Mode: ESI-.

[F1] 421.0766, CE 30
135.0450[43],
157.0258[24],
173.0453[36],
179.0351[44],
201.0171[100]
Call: Best ion formula, uncertain: C17H18NaO11-. This ion alone may not settle the call. RT 137 s.
Peaks:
  135.0450 = C8H7O2-
  173.0453 = C7H9O5-
  179.0351 = C9H7O4-
  201.0171 = C9H6NaO4-

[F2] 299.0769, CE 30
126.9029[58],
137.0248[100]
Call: C13H15O8-; most likely C13H16O8 as [M-H]-. No structure assigned. This scan alone may not settle the call. RT 138 s.
Peaks:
  137.0248 = C7H5O3-
Possible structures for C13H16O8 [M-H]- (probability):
  glucosyl salicylate, O=C(OC1OC(CO)C(O)C(O)C1O)c1ccccc1O (0.10)
  O=C(O)c1cccc(OC2OC(CO)C(O)C(O)C2O)c1 (0.03)
  1-(4-Hydroxybenzoyl)glucose, O=C(OC1OC(CO)C(O)C(O)C1O)c1ccc(O)cc1 (0.03)
  other (0.84)

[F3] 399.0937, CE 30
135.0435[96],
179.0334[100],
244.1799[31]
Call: Best ion formula, uncertain: C17H19O11-. This scan alone may not settle the call. Much of the strong signal is not assigned to this ion. RT 139 s.

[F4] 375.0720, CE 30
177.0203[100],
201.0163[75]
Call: Composition C16H16NaO9-; not identified further. This ion alone may not settle the call. RT 139 s.

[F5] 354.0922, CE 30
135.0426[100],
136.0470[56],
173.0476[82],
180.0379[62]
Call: Best ion formula, uncertain: C16H17O9-. The selected precursor is its M+1 isotope peak. RT 143 s.

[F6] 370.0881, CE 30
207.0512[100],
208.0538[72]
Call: C16H17O10-; most likely C16H18O10 as [M-H]-. No structure assigned. The selected precursor is its M+1 isotope peak. RT 143 s.

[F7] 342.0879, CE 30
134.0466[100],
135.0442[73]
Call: [M+HCOO]- of C11H15N5O3S; probably 5'-methylthioadenosine, CSCC1OC(n2cnc3c(N)ncnc32)C(O)C1O or a near isomer. This scan alone may not settle the call. RT 144 s.
Peaks:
  135.0442 = C8H7O2-

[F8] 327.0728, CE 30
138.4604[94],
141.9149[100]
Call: Composition C14H15O9-; not identified further. This scan alone may not settle the call. Much of the strong signal is not assigned to this ion. RT 144 s.

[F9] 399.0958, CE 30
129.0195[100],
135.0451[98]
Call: Best ion formula, uncertain: C17H19O11-. This scan alone may not settle the call. RT 145 s.
Peaks:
  129.0195 = C5H5O4-
  135.0451 = C8H7O2-

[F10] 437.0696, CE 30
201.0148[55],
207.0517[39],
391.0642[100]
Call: Best ion formula, uncertain: C17H18NaO12-. This ion alone may not settle the call. RT 146 s.
Peaks:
  391.0642 = C16H16NaO10-

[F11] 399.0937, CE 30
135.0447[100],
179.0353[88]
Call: Composition C17H19O11-; not identified further. RT 149 s.
Peaks:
  135.0447 = C8H7O2-
  179.0353 = C9H7O4-

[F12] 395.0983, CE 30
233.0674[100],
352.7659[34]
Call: Best ion formula, uncertain: C18H19O10-. This scan alone may not settle the call. RT 153 s.

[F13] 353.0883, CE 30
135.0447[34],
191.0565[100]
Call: Likely Chlorogenic Acid, O=C(C=Cc1ccc(O)c(O)c1)OC1CC(O)(C(=O)O)CC(O)C1O (C16H18O9, [M-H]-). Likely class: Organooxygen compounds. RT 154 s.
Peaks:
  135.0447 = C8H7O2-
  191.0565 = C7H11O6- quinate
Possible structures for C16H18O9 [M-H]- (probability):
  Chlorogenic Acid, O=C(C=Cc1ccc(O)c(O)c1)OC1CC(O)(C(=O)O)CC(O)C1O (0.87)
  other (0.13)

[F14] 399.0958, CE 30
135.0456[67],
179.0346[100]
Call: Best ion formula, uncertain: C17H19O11-. RT 160 s.
Peaks:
  135.0456 = C8H7O2-
  179.0346 = C9H7O4-

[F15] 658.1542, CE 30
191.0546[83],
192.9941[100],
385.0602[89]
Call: Best ion formula, uncertain: C26H32N3O15S-. RT 162 s.
Possible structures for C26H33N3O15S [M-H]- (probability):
  NC(CCC(=O)NC(CSc1cc(C=CC(=O)OC2CC(O)(C(=O)O)CC(O)C2O)cc(O)c1O)C(=O)NCC(=O)O)C(=O)O (in silico) (0.10)
  NC(CCC(=O)NC(CSc1c(C=CC(=O)OC2CC(O)(C(=O)O)CC(O)C2O)ccc(O)c1O)C(=O)NCC(=O)O)C(=O)O (in silico) (0.06)
  other (0.84)

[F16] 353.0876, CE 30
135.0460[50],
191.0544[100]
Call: Composition C16H17O9-; not identified further. This scan alone may not settle the call. RT 164 s.

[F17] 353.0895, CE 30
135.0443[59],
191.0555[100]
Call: Likely Chlorogenic Acid, O=C(C=Cc1ccc(O)c(O)c1)OC1CC(O)(C(=O)O)CC(O)C1O (C16H18O9, [M-H]-). Likely class: Cinnamic acids and derivatives. RT 165 s.
Peaks:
  135.0443 = C8H7O2-
  191.0555 = C7H11O6- quinate
Possible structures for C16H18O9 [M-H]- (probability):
  Chlorogenic Acid, O=C(C=Cc1ccc(O)c(O)c1)OC1CC(O)(C(=O)O)CC(O)C1O (0.84)
  Cryptochlorogenic acid, O=C(C=Cc1ccc(O)c(O)c1)OC1C(O)CC(O)(C(=O)O)CC1O (0.04)
  other (0.12)

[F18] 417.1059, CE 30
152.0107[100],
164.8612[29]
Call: C17H21O12-; most likely C17H22O12 as [M-H]-. No structure assigned. This scan alone may not settle the call. RT 167 s.
Peaks:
  152.0107 = C7H4O4-•
Possible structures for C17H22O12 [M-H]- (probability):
  O=C(O)c1cc(OC2OCC(O)C(O)C2OC2OCC(O)(CO)C2O)ccc1O (0.16)
  other (0.84)

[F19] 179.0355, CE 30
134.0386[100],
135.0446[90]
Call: Composition C9H7O4-; not identified further. RT 168 s.

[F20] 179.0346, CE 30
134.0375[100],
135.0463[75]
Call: Likely Caffeic acid, O=C(O)C=Cc1ccc(O)c(O)c1 (C9H8O4, [M-H]-). RT 168 s.
Peaks:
  134.0375 = C8H6O2-•
Possible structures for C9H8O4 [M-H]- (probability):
  Caffeic acid, O=C(O)C=Cc1ccc(O)c(O)c1 (0.73)
  other (0.27)

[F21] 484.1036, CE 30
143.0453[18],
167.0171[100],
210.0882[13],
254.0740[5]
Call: C19H22N3O10S-; most likely C19H23N3O10S as [M-H]-. No structure assigned. RT 170 s.
Peaks:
  143.0453 = C5H7N2O3-
  167.0171 = C8H7O2S-
  210.0882 = C9H12N3O3-
Possible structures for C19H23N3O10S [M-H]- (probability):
  NC(CCC(=O)NC(CSc1c(C=CC(=O)O)ccc(O)c1O)C(=O)NCC(=O)O)C(=O)O (0.43)
  NC(CCC(=O)NC(CSC(=Cc1ccc(O)c(O)c1)C(=O)O)C(=O)NCC(=O)O)C(=O)O (0.07)
  NC(CCC(=O)NC(CSc1cc(C=CC(=O)O)cc(O)c1O)C(=O)NCC(=O)O)C(=O)O (in silico) (0.03)
  other (0.47)

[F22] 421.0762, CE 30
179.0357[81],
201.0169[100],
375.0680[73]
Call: Best ion formula, uncertain: C17H18NaO11-. This ion alone may not settle the call. RT 171 s.
Peaks:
  179.0357 = C9H7O4-
  201.0169 = C9H6NaO4-
  375.0680 = C16H16NaO9-

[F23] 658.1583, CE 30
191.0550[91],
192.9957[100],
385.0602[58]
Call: Best ion formula, uncertain: C26H32N3O15S-. RT 171 s.
Peaks:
  191.0550 = C7H11O6-
  192.9957 = C9H5O3S-
Possible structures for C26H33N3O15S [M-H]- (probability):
  NC(CCC(=O)NC(CSc1cc(C=CC(=O)OC2CC(O)(C(=O)O)CC(O)C2O)cc(O)c1O)C(=O)NCC(=O)O)C(=O)O (in silico) (0.10)
  NC(CCC(=O)NC(CSc1c(C=CC(=O)OC2CC(O)(C(=O)O)CC(O)C2O)ccc(O)c1O)C(=O)NCC(=O)O)C(=O)O (in silico) (0.06)
  other (0.84)

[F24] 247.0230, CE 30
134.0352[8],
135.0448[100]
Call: C10H8NaO6-; most likely C9H8O4 as [M-H+HCOONa]-. No structure assigned. This ion alone may not settle the call. RT 171 s.
Peaks:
  135.0448 = C8H7O2-

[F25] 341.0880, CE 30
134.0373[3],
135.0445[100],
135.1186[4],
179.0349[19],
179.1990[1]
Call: [M-H]- of C15H18O9; probably Caffeic acid 3-glucoside, O=C(O)C=Cc1ccc(O)c(OC2OC(CO)C(O)C(O)C2O)c1 or a near isomer. Likely class: Organooxygen compounds. RT 172 s.
Peaks:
  135.0445 = C8H7O2-
  179.0349 = C9H7O4-
Possible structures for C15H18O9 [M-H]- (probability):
  Glucocaffeic acid, O=C(O)C=Cc1ccc(OC2OC(CO)C(O)C(O)C2O)c(O)c1 (0.10)
  Caffeic acid hexoside, O=C(C=Cc1ccc(O)c(O)c1)OC1OC(CO)C(O)C(O)C1O (0.10)
  Caffeic acid 3-glucoside, O=C(O)C=Cc1ccc(O)c(OC2OC(CO)C(O)C(O)C2O)c1 (0.06)
  other (0.74)

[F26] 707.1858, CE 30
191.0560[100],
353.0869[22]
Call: Composition C32H35O18-; not identified further. Likely class: Organooxygen compounds. RT 173 s.
Peaks:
  191.0560 = C7H11O6-
  353.0869 = C16H17O9-
Possible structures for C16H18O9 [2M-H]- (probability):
  Chlorogenic Acid, O=C(C=Cc1ccc(O)c(O)c1)OC1CC(O)(C(=O)O)CC(O)C1O (0.30)
  other (0.70)

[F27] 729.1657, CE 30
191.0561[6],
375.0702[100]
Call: Best ion formula, uncertain: C32H34NaO18-. This ion alone may not settle the call. RT 174 s.
Peaks:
  191.0561 = C7H11O6-

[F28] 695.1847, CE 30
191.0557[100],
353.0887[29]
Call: C31H35O18-; most likely C31H36O18 as [M-H]-. No structure assigned. This scan alone may not settle the call. RT 174 s.
Peaks:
  191.0557 = C7H11O6-
  353.0887 = C16H17O9-

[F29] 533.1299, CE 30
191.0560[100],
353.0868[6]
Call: C25H25O13-; most likely C25H26O13 as [M-H]-. No structure assigned. Likely class: Organooxygen compounds. This scan alone may not settle the call. RT 181 s.
Peaks:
  191.0560 = C7H11O6-
  353.0868 = C16H17O9-

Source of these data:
Organism or sample type: Ipomoea batatas
MS platform: Shimadzu LCMS-9030
Study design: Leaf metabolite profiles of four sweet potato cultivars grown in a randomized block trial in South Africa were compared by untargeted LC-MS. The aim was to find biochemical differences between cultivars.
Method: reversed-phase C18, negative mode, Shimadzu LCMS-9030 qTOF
Material: leaves
Extract: 80% methanol
Strain: Jane
Study: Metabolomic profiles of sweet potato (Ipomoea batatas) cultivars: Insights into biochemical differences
